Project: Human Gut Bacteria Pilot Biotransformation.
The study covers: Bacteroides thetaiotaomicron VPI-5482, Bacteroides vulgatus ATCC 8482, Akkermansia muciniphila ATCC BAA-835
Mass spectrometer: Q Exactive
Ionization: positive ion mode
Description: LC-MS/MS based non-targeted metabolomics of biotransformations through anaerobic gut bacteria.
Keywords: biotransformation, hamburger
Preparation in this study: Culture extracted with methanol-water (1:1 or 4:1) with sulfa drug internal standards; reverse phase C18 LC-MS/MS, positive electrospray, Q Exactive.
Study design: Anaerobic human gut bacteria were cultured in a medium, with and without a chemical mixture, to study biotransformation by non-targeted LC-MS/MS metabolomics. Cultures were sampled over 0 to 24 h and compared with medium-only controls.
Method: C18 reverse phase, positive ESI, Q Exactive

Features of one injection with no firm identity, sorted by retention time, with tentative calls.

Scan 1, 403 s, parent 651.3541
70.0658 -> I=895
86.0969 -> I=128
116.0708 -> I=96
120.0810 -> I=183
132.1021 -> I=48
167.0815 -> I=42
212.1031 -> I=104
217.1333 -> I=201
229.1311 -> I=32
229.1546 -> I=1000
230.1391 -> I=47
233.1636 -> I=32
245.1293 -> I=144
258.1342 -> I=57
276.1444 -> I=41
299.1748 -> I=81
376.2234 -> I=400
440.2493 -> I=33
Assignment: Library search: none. No formula scored well. Fragments with one fitting formula: 120.0810 C8H10N+, 116.0708 C5H10NO2+, 86.0969 C5H12N+, 70.0658 C4H8N+.

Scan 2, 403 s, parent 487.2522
70.0658 -> I=318 C4H8N+
86.0970 -> I=591 C5H12N+
116.0708 -> I=1000 C5H10NO2+
120.0810 -> I=45 C8H10N+
132.0809 -> I=26
188.1433 -> I=47 C13H18N+
215.1390 -> I=91 C10H19N2O3+
229.1543 -> I=102 C11H21N2O3+
231.1126 -> I=65 C13H15N2O2+
245.1648 -> I=35
273.1593 -> I=34
Assignment: Best ion formula, uncertain: C25H35N4O6+.
Chance of each structure for C25H34N4O6 [M+H]+: 14% CC(C)CC(NC(=O)C(Cc1ccccc1)NC(=O)C1CCC(=O)N1)C(=O)N1CCCC1C(=O)O (in silico); 86% not listed

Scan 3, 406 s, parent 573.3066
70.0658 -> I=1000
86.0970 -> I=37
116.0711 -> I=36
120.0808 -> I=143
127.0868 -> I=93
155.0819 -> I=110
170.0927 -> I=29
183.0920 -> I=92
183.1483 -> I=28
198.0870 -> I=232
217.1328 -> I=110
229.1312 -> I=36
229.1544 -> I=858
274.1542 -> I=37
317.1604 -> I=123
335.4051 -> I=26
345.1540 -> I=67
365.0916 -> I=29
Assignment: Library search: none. No formula scored well. Fragments with one fitting formula: 155.0819 C7H11N2O2+, 127.0868 C6H11N2O+, 120.0808 C8H10N+, 70.0658 C4H8N+.

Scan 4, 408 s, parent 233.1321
57.0707 -> I=373 C4H9+
61.0116 -> I=72 C2H5S+
72.0452 -> I=65 C3H6NO+
74.0610 -> I=191 C3H8NO+
79.0218 -> I=290 C2H7OS+
86.0971 -> I=303 C5H12N+
91.8907 -> I=69
102.0376 -> I=67 C4H8NS+
131.0637 -> I=60 C5H11N2S+
132.0484 -> I=136 C5H10NOS+
132.1024 -> I=83 C6H14NO2+
149.0741 -> I=323 C5H13N2OS+
150.9507 -> I=284
155.0816 -> I=320 C7H11N2O2+
156.1019 -> I=1000 C8H14NO2+
187.1457 -> I=63
215.1392 -> I=69
233.1323 -> I=152 C10H21N2O2S+ (precursor)
Assignment: C10H21N2O2S+; most likely C10H20N2O2S as [M+H]+. No structure assigned. Class: Carboxylic acids and derivatives.

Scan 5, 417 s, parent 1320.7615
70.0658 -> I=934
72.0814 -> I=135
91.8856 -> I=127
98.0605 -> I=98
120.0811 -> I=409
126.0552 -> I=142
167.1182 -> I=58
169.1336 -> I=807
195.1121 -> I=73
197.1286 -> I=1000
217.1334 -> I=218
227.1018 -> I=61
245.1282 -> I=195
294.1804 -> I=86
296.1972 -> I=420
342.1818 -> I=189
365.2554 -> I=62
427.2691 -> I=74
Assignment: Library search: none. No formula scored well. Fragments with one fitting formula: 169.1336 C9H17N2O+, 167.1182 C9H15N2O+, 126.0552 C6H8NO2+, 120.0811 C8H10N+, 98.0605 C5H8NO+, 72.0814 C4H10N+, 70.0658 C4H8N+.

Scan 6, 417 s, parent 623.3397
70.0658 -> I=1000 C4H8N+
156.1023 -> I=28
167.0815 -> I=73 C8H11N2O2+
183.1495 -> I=32
195.0759 -> I=23
212.1030 -> I=196 C9H14N3O3+
229.1546 -> I=685 C11H21N2O3+
281.1491 -> I=81 C14H21N2O4+
309.1432 -> I=50
395.1924 -> I=23
Assignment: Best ion formula, uncertain: C29H47N6O9+.

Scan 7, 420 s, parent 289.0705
111.0078 -> I=29
123.0441 -> I=27
135.0440 -> I=31
145.0283 -> I=67 C9H5O2+
153.0181 -> I=668 C7H5O4+
163.0388 -> I=787 C9H7O3+
171.0287 -> I=36 C7H7O5+
179.0337 -> I=82 C9H7O4+
187.0389 -> I=30
271.0598 -> I=32 C15H11O5+
289.0703 -> I=1000 C15H13O6+ (precursor)
Assignment: Likely Eriodictyol, O=C1CC(c2ccc(O)c(O)c2)Oc2cc(O)cc(O)c21 or a close isomer (C15H12O6, [M+H]+).
Chance of each structure for C15H12O6 [M+H]+: 47% Eriodictyol, O=C1CC(c2ccc(O)c(O)c2)Oc2cc(O)cc(O)c21; 22% 2',3,4,4',6'-pentahydroxychalcone, O=C(C=Cc1ccc(O)c(O)c1)c1c(O)cc(O)cc1O; 31% not listed

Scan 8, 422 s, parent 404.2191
70.0658 -> I=1000 C4H8N+
86.0970 -> I=212 C5H12N+
116.0708 -> I=253 C5H10NO2+
120.0809 -> I=59 C8H10N+
199.0901 -> I=20
229.1546 -> I=388 C11H21N2O3+
245.0948 -> I=26
273.1237 -> I=72 C15H17N2O3+
Assignment: C21H30N3O5+; most likely C21H29N3O5 as [M+H]+. No structure assigned.

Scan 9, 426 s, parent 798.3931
70.0658 -> I=844 C4H8N+
86.0970 -> I=54 C5H12N+
116.0709 -> I=292 C5H10NO2+
120.0809 -> I=332 C8H10N+
136.0757 -> I=131 C8H10NO+
162.0911 -> I=265 C10H12NO+
212.1285 -> I=64 C11H18NO3+
233.1283 -> I=1000 C13H17N2O2+
233.1657 -> I=58 C14H21N2O+
246.1119 -> I=62 C14H16NO3+
261.1233 -> I=661 C14H17N2O3+
264.1240 -> I=72
275.1754 -> I=160 C16H23N2O2+
279.1337 -> I=78 C14H19N2O4+
303.1703 -> I=106 C17H23N2O3+
311.1752 -> I=42 C19H23N2O2+
359.1966 -> I=129 C20H27N2O4+
376.1870 -> I=294 C19H26N3O5+
Assignment: Best ion formula, uncertain: C40H56N5O12+.

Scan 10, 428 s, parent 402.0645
70.0659 -> I=27
86.0970 -> I=34
163.0386 -> I=112 C9H7O3+
166.0324 -> I=20
176.0163 -> I=22
180.0115 -> I=26
194.0270 -> I=1000 C9H8NO2S+
204.0116 -> I=22
222.0218 -> I=268 C10H8NO3S+
402.0638 -> I=323 C19H16NO7S+ (precursor)
Assignment: C19H16NO7S+; most likely C19H15NO7S as [M+H]+. No structure assigned.

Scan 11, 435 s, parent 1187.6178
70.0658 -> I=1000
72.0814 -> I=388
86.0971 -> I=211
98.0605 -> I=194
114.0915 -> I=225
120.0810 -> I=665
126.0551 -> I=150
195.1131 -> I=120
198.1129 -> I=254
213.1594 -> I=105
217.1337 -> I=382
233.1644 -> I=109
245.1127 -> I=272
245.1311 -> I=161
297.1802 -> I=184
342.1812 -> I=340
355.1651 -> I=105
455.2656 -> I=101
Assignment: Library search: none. No formula scored well. Fragments with one fitting formula: 126.0551 C6H8NO2+, 120.0810 C8H10N+, 114.0915 C6H12NO+, 98.0605 C5H8NO+, 86.0971 C5H12N+, 72.0814 C4H10N+, 70.0658 C4H8N+.

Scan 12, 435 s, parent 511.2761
70.0658 -> I=1000 C4H8N+
107.0492 -> I=33
116.0709 -> I=366 C5H10NO2+
208.0962 -> I=25
239.1398 -> I=31
283.1286 -> I=357 C13H19N2O5+
Assignment: C24H39N4O8+; most likely C24H38N4O8 as [M+H]+. No structure assigned. This scan alone may not settle the call.

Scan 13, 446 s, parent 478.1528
56.0503 -> I=74 C3H6N+
70.0660 -> I=79 C4H8N+
91.8897 -> I=54
102.0554 -> I=484 C4H8NO2+
104.0533 -> I=140 C4H10NS+
107.0495 -> I=1000 C7H7O+
130.0683 -> I=150 C6H12NS+
133.0320 -> I=347 C5H9O2S+
150.0578 -> I=98 C5H12NO2S+
176.0740 -> I=840 C7H14NO2S+
181.0497 -> I=68 C9H9O4+
223.0598 -> I=459 C11H11O5+
313.1084 -> I=68 C18H17O5+
327.1097 -> I=85
329.1001 -> I=164 C22H17OS+
460.1415 -> I=148 C23H26NO7S+
472.0013 -> I=34
478.1539 -> I=146 C23H28NO8S+ (precursor)
Assignment: C23H28NO8S+; most likely C23H27NO8S as [M+H]+. No structure assigned.

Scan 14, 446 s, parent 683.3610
70.0658 -> I=553 C4H8N+
72.0813 -> I=217 C4H10N+
86.0970 -> I=315 C5H12N+
91.8908 -> I=31
116.0709 -> I=46 C5H10NO2+
116.9054 -> I=20
133.0608 -> I=93 C4H9N2O3+
213.0867 -> I=123 C9H13N2O4+
229.1541 -> I=25
230.1134 -> I=1000 C9H16N3O4+
299.1690 -> I=21
355.1856 -> I=64 C17H27N2O6+
610.8694 -> I=21
Assignment: Best ion formula, uncertain: C31H51N6O11+.

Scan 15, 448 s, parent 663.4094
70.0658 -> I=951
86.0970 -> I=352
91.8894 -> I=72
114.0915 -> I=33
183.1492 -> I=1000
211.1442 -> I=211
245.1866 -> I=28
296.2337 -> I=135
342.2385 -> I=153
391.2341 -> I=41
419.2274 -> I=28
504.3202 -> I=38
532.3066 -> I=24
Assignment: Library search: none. No formula scored well. Fragments with one fitting formula: 86.0970 C5H12N+, 70.0658 C4H8N+.
